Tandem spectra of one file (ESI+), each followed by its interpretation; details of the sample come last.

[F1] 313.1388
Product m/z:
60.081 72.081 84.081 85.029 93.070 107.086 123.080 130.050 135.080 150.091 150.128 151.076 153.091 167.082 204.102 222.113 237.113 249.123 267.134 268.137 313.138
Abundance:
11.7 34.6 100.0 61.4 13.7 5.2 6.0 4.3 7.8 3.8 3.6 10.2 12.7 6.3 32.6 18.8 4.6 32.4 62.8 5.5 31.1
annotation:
[C3H10N+] [C4H10N+] [C5H10N+] [C4H5O2+] [C7H9+] [C8H11+] [C8H11O+] [C5H8NO3+] [C9H11O+] - - [C9H11O2+] [C9H13O2+] [C8H11N2O2+] [C12H14NO2+] [C12H16NO3+ (loss of C2H5NO3)] [C13H17O4+ (loss of CH4N2O2)] [C13H17N2O3+ (loss of CH2O2 + H2O)] [C13H19N2O4+ (loss of CH2O2)] - [C14H21N2O6+ (precursor)]
Best ion formula, uncertain: C14H21N2O6+. This scan alone may not settle the call. Estimated probability 0.71. RT = 110 s

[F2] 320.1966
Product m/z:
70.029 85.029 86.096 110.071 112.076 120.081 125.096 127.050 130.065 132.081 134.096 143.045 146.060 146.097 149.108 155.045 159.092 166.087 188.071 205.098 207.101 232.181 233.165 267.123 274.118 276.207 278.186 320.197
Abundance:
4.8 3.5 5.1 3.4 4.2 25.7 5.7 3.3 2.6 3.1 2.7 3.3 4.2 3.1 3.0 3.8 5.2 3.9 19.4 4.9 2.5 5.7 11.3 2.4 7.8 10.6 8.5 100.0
Precursor loses C2H2O to 278.186, CO2 to 276.207. Formula candidates: C17H26N3O3+ 0.70. The first would be C17H25N3O3 as [M+H]+. If C17H26N3O3+: fragments: 278.186 C15H24N3O2+, 276.207 C16H26N3O+, 233.165 C14H21N2O+, 232.181 C14H22N3+, 207.101 C12H15O3+, 205.098 C11H13N2O2+, 188.071 C11H10NO2+, 166.087 C9H12NO2+, 159.092 C10H11N2+, 155.045 C6H7N2O3+, 149.108 C9H13N2+, 146.097 C10H12N+, 146.060 C9H8NO+, 143.045 C5H7N2O3+, 134.096 C9H12N+, 132.081 C9H10N+, 130.065 C9H8N+, 127.050 C5H7N2O2+, 125.096 C8H13O+, 120.081 C8H10N+, 112.076 C6H10NO+, 110.071 C5H8N3+, 86.096 C5H12N+, 85.029 C4H5O2+, 70.029 C3H4NO+. RT = 111 s

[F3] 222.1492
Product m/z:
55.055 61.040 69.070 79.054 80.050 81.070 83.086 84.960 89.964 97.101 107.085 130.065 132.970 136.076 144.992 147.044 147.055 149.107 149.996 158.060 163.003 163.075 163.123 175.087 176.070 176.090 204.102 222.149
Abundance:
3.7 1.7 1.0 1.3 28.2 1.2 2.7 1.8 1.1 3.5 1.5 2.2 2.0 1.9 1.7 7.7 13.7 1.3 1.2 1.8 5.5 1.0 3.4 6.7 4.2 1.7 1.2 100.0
Best ion formula, uncertain: C13H20NO2+. RT = 111 s

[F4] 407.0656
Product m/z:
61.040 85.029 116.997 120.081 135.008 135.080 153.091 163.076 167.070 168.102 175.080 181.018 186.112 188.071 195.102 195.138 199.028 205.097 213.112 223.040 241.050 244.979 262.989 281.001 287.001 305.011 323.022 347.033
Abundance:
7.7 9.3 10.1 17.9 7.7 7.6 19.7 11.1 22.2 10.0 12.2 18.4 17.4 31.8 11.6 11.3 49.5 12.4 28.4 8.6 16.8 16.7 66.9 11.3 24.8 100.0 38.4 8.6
Low-mass fragments fit 168.102 C9H14NO2+, 135.080 C9H11O+, 120.081 C8H10N+, 85.029 C4H5O2+. RT = 111 s

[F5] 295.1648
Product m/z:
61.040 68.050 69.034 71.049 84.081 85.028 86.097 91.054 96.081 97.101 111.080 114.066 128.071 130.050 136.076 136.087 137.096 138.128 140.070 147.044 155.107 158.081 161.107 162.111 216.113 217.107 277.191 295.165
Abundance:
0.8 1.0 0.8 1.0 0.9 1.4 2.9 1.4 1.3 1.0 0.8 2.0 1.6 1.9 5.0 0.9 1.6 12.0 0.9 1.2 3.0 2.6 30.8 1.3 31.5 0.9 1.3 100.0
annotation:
- - - - - [C4H5O2+] [C5H12N+] [C7H7+] [C6H10N+] - - - [C6H10NO2+] [C5H8NO3+] [C8H10NO+] - [C9H13O+] [C9H16N+] - - [C9H15O2+] [C7H12NO3+] [C10H13N2+] - - - - [C15H23N2O4+ (precursor)]
Best ion formula, uncertain: C15H23N2O4+. This scan alone may not settle the call. Estimated probability 0.70. RT = 112 s.
Ranked candidates for C15H22N2O4 [M+H]+: Cc1cc2nc(C)n(CC(O)C(O)C(O)CO)c2cc1C (in silico) 0.10; none of these 0.90

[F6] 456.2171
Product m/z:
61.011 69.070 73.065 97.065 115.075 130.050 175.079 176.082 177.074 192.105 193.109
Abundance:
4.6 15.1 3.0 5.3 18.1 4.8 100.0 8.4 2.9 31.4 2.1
Low-mass fragments fit 115.075 C6H11O2+, 97.065 C6H9O+, 69.070 C5H9+. RT = 112 s

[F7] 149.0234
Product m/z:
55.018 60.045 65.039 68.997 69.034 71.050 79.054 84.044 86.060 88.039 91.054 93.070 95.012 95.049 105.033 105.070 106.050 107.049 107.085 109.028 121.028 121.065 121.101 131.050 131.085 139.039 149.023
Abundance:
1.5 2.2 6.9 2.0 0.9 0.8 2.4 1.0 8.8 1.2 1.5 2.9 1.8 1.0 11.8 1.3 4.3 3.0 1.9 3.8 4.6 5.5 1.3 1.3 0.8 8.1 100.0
Best ion formula, uncertain: C8H5O3+. RT = 112 s

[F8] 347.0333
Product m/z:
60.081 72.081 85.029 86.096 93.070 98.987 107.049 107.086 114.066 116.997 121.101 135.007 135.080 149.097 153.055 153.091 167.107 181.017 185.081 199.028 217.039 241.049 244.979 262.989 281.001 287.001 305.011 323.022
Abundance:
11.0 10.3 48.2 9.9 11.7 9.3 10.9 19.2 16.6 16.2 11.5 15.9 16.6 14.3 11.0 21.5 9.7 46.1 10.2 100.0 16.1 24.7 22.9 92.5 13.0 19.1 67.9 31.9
Low-mass fragments fit 135.080 C9H11O+, 121.101 C9H13+, 114.066 C4H8N3O+, 107.086 C8H11+, 107.049 C7H7O+, 93.070 C7H9+, 86.096 C5H12N+, 85.029 C4H5O2+, 72.081 C4H10N+, 60.081 C3H10N+. RT = 113 s

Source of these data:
Organism: Homo sapiens
Acquired on: Q Exactive
Preparation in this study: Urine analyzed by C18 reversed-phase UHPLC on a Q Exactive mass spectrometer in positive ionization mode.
Method: C18 RP-UHPLC positive mode, Q Exactive
Clinical group: healthy
Material: urine
Project: SEED Grants - - Urine
MassIVE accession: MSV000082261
